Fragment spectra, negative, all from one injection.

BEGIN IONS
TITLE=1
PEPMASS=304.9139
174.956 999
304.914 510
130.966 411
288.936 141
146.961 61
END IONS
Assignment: Reads as inorganic or metal-containing ion.

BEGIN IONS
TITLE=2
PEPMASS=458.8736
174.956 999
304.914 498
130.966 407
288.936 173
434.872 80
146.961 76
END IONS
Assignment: Reads as inorganic or metal-containing ion.

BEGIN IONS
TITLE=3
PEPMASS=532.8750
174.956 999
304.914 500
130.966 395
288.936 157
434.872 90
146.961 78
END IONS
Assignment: Reads as inorganic or metal-containing ion.

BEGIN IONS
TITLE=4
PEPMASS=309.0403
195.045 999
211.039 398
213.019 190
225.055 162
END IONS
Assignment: Best ion formula, uncertain: C17H9O6-.

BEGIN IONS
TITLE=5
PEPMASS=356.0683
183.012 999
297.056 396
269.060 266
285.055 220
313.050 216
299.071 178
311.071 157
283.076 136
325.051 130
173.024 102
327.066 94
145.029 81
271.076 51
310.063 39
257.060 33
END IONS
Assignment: Best ion formula, uncertain: C19H15ClNO4-.

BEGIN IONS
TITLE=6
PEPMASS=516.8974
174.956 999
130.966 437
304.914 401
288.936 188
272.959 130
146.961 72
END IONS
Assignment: Reads as inorganic or metal-containing ion.

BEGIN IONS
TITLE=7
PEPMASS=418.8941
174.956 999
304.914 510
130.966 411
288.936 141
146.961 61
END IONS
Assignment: Reads as inorganic or metal-containing ion.

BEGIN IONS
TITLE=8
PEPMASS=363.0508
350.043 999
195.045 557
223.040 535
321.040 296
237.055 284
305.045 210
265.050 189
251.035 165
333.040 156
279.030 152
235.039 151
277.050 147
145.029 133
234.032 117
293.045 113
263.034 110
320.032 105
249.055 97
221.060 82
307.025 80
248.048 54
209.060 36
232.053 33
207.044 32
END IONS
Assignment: Best ion formula, uncertain: C20H11O7-.

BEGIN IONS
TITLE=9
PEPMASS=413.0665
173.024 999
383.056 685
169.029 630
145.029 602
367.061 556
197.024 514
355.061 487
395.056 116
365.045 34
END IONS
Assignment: Best ion formula, uncertain: C24H13O7-.

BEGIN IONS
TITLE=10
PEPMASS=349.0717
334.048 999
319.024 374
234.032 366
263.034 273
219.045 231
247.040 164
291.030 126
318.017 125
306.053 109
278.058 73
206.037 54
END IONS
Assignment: Ion C20H13O6-, likely [M-H]- of C20H14O6; structure open.

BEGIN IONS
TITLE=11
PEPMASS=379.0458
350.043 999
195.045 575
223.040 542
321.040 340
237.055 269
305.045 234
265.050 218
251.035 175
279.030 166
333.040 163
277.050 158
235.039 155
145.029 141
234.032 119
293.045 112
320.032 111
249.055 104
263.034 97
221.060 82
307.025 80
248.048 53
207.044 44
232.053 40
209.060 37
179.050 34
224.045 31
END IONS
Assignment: Best ion formula, uncertain: C20H11O8-.

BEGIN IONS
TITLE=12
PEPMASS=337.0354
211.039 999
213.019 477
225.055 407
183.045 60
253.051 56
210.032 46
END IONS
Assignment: Best ion formula, uncertain: C18H9O7-.

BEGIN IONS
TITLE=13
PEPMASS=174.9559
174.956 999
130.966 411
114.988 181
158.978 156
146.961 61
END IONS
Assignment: Reads as inorganic or metal-containing ion.

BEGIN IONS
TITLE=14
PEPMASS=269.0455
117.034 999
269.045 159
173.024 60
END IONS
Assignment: Tentatively Apigenin, O=c1cc(-c2ccc(O)cc2)oc2cc(O)cc(O)c12 or a related isomer (C15H10O5, [M-H]-).
Chance of each structure for C15H10O5 [M-H]-: Apigenin, O=c1cc(-c2ccc(O)cc2)oc2cc(O)cc(O)c12: 49% | Aloe-emodin, O=C1c2cccc(O)c2C(=O)c2c(O)cc(CO)cc21: 21% | O=c1cc(O)cc2oc(-c3ccc(O)cc3)cc(O)c1-2: 4% | other: 26%

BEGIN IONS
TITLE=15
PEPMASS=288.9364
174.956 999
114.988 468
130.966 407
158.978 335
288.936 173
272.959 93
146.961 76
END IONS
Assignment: Reads as inorganic or metal-containing ion.

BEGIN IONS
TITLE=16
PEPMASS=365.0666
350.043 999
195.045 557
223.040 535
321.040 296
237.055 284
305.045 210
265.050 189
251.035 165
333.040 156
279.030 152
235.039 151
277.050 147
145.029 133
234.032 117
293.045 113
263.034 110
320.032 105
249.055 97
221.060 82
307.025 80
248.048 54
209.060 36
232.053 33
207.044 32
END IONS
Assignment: Best ion formula, uncertain: C20H13O7-.
